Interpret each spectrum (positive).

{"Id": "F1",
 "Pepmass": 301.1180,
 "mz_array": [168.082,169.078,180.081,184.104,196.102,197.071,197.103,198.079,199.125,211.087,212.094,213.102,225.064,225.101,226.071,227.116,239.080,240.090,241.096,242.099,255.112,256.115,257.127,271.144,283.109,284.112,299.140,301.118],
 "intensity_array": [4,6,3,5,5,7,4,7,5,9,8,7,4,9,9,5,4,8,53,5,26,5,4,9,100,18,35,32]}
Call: Ion formula C16H17N2O4+; adduct and structure open. This scan alone may not settle the call. RT 4.2 min.

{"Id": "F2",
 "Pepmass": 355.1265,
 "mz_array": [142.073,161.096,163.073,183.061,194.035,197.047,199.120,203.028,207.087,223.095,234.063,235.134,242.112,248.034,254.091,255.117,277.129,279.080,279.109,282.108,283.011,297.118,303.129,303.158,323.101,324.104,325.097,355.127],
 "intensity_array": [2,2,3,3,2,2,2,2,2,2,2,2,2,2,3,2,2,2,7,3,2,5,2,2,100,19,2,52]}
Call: Ion formula C17H20N2NaO5+; adduct and structure open. This ion alone may not settle the call. RT 4.1 min.

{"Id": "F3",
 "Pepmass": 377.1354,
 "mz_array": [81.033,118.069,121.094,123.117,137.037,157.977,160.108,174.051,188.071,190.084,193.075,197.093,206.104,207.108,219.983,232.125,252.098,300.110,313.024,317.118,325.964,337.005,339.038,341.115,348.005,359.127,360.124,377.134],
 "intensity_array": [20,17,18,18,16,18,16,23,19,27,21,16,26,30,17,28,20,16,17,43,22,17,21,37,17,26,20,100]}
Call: Ion formula probably C21H22NaO5+. Much of the strong signal is not assigned to this ion. RT 4.2 min.

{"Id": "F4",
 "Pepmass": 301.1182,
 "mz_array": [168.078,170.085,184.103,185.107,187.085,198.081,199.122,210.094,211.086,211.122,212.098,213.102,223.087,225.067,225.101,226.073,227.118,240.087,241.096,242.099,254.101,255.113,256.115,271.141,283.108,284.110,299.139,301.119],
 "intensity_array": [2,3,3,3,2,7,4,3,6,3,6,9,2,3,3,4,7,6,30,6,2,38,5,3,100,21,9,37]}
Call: Likely formula C16H16N2O4 ([M+H]+, ion C16H17N2O4+). Estimated probability 0.90. RT 4.1 min.
Peak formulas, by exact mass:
m/z 301.119 C16H17N2O4+ (precursor)
m/z 283.108 C16H15N2O3+ (H2O lost)
m/z 255.113 C15H15N2O2+ (CH2O2 lost)
m/z 241.096 C14H13N2O2+ (C2H4O2 lost)
m/z 227.118 C14H15N2O+ (C2H2O3 lost)
m/z 213.102 C13H13N2O+ (C3H4O3 lost)
m/z 211.086 C13H11N2O+ (C3H6O3 lost)
m/z 199.122 C13H15N2+

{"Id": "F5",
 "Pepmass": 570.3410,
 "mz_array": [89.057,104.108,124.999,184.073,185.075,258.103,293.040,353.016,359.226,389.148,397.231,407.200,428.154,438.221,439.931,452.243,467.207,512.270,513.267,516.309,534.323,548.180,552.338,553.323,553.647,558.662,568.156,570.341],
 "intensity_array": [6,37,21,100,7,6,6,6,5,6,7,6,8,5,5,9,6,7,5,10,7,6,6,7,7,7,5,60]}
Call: A weak lead: LPC 18:1;O3, C26H52NO10P, [M+H]+. This scan alone may not settle the call. Estimated probability 0.86. RT 4.4 min.
Peak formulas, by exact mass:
m/z 570.341 C26H53NO10P+ (precursor)
m/z 184.073 C5H15NO4P+
m/z 124.999 C2H6O4P+
m/z 104.108 C5H14NO+

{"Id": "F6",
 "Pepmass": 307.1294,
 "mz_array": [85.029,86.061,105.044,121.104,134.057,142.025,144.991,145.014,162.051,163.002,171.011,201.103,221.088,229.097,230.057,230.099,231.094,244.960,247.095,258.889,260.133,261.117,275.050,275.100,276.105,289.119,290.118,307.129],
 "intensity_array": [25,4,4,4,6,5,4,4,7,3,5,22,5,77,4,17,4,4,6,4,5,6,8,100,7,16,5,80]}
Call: Ion formula probably C15H19N2O5+. This scan alone may not settle the call. RT 4.2 min.

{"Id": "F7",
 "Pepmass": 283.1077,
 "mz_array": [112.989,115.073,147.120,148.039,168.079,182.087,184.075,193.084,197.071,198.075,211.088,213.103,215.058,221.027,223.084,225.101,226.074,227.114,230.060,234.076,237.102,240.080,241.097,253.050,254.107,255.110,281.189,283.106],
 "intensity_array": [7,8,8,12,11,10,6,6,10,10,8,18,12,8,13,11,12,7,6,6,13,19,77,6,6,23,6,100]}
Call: Likely formula C16H14N2O3 ([M+H]+, ion C16H15N2O3+). Estimated probability 0.75. RT 4.1 min.
Peak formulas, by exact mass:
m/z 283.106 C16H15N2O3+ (precursor)
m/z 241.097 C14H13N2O2+ (C2H2O lost)
m/z 237.102 C15H13N2O+ (CH2O2 lost)
m/z 226.074 C13H10N2O2+•
m/z 225.101 C14H13N2O+ (C2H2O2 lost)
m/z 215.058 C12H9NO3+•
m/z 213.103 C13H13N2O+ (C3H2O2 lost)
m/z 197.071 C12H9N2O+ (C4H6O2 lost)
m/z 184.075 C12H10NO+ (C4H5NO2 lost)
m/z 168.079 C12H10N+
m/z 148.039 C8H6NO2+

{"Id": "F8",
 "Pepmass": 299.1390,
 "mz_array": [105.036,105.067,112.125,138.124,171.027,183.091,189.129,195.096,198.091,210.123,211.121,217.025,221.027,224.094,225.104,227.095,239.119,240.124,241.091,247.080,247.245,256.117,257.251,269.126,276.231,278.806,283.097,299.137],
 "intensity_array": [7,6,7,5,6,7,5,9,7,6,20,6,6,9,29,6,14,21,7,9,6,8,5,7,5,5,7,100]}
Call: Ion formula probably C17H19N2O3+. RT 4.3 min.

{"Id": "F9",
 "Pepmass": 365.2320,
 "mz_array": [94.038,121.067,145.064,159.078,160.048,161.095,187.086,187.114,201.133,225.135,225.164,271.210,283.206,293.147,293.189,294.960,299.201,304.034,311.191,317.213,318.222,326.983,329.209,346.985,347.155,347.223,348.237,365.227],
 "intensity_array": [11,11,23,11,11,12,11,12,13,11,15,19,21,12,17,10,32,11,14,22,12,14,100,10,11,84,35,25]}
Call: Ion formula C21H33O5+; adduct and structure open. RT 4.3 min.

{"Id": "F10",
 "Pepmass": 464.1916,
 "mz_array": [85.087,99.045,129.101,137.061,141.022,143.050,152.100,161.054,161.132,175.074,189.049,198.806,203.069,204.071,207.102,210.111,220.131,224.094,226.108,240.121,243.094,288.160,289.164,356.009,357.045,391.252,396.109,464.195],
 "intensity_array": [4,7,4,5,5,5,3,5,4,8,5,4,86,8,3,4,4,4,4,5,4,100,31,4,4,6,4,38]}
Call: Ion formula probably C23H30NO9+. This scan alone may not settle the call. RT 4.3 min.

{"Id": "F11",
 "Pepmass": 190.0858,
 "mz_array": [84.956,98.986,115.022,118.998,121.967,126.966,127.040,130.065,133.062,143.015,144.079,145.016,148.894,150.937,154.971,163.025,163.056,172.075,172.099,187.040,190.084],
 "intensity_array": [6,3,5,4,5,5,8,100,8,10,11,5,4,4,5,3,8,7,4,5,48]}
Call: Likely formula C11H11NO2 ([M+H]+, ion C11H12NO2+). Estimated probability 0.89. RT 4.2 min.
Peak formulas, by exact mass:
m/z 190.084 C11H12NO2+ (precursor)
m/z 172.075 C11H10NO+ (H2O lost)
m/z 130.065 C9H8N+ (C2H4O2 lost)
Ranked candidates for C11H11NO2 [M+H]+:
Indole-3-propionic acid, O=C(O)CCc1c[nH]c2ccccc12 (0.33)
not listed (0.67)

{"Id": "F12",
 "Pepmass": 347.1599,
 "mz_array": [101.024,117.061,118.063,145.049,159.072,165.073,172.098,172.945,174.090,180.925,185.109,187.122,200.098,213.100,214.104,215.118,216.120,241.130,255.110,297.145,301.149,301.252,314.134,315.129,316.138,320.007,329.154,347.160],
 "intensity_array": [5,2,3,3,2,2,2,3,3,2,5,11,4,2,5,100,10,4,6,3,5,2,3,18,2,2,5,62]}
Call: Likely formula C18H22N2O5 ([M+H]+, ion C18H23N2O5+). This scan alone may not settle the call. Estimated probability 0.75. RT 4.2 min.
Peak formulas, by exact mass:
m/z 347.160 C18H23N2O5+ (precursor)
m/z 215.118 C13H15N2O+
m/z 187.122 C12H15N2+

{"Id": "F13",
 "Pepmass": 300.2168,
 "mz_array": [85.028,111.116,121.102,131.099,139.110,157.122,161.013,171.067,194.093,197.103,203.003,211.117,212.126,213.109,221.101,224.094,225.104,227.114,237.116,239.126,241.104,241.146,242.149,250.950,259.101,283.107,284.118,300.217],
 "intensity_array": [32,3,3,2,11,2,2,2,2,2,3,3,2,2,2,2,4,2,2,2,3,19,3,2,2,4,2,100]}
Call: Ion formula C16H30NO4+; adduct and structure open. RT 4.2 min.

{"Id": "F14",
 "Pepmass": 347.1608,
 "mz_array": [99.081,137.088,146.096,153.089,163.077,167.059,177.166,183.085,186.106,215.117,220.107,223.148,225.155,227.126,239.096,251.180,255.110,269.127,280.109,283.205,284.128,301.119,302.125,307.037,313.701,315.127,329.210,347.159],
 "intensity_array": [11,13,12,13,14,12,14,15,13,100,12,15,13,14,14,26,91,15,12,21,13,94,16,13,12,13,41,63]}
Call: Ion formula probably C18H23N2O5+. This scan alone may not settle the call. RT 4.3 min.

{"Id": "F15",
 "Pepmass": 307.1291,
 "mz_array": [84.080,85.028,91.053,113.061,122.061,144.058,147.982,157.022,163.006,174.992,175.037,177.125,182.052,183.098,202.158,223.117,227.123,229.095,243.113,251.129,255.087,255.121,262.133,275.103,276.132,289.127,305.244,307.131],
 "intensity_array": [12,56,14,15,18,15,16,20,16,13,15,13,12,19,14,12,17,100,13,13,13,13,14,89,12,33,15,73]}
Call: Losses from the precursor: CH4O to 275.103, CH2O2 + H2O to 243.113. RT 4.3 min.

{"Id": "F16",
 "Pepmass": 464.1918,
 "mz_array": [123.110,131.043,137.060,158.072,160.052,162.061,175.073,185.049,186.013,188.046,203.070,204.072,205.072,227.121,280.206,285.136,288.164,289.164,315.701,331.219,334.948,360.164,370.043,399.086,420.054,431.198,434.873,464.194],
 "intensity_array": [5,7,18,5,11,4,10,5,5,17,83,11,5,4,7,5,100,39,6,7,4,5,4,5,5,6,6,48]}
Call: Ion formula probably C23H30NO9+. This scan alone may not settle the call. Estimated probability 0.79. RT 4.3 min.
Peak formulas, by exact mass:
m/z 464.194 C23H30NO9+ (precursor)
m/z 360.164 C16H26NO8+
m/z 289.164 C14H25O6+
m/z 280.206 C20H26N+
m/z 203.070 C12H11O3+
m/z 188.046 C11H8O3+•
m/z 160.052 C10H8O2+•
m/z 137.060 C8H9O2+

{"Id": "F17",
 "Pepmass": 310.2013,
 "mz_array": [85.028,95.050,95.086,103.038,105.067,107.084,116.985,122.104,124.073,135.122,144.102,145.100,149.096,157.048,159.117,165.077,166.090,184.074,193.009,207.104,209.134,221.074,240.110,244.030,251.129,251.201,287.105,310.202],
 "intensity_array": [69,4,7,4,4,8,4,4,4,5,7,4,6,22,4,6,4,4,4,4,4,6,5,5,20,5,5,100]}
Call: Likely formula C17H27NO4 ([M+H]+, ion C17H28NO4+). Class: Fatty Acyls. Estimated probability 0.73. RT 4.1 min.
Peak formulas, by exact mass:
m/z 310.202 C17H28NO4+ (precursor)
m/z 159.117 C12H15+
m/z 157.048 C7H9O4+
m/z 149.096 C10H13O+
m/z 145.100 C11H13+
m/z 144.102 C7H14NO2+
m/z 107.084 C8H11+
m/z 95.086 C7H11+
m/z 85.028 C4H5O2+

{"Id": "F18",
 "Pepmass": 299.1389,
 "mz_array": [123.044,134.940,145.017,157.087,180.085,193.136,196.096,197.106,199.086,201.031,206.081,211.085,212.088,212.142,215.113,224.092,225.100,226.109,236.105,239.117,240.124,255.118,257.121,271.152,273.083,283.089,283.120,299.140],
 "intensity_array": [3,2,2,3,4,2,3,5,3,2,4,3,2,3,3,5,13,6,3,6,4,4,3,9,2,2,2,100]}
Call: Losses from the precursor: C2H4O2 to 239.117. By mass alone: 123.044 C7H7O2+. RT 4.3 min.

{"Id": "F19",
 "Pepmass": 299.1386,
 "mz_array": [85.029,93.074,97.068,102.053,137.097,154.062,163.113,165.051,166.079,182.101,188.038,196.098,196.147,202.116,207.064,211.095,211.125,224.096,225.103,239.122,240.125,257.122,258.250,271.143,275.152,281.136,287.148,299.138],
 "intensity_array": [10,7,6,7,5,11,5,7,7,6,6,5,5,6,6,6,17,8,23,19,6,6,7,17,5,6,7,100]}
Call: Ion formula probably C17H19N2O3+. RT 4.4 min.

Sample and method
Source: Homo sapiens
Instrument: maXis 4G
Preparation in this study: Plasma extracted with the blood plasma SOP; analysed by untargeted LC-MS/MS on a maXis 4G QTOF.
Material: blood plasma
Clinical group: healthy
Title: Nobel twin study blood plasma
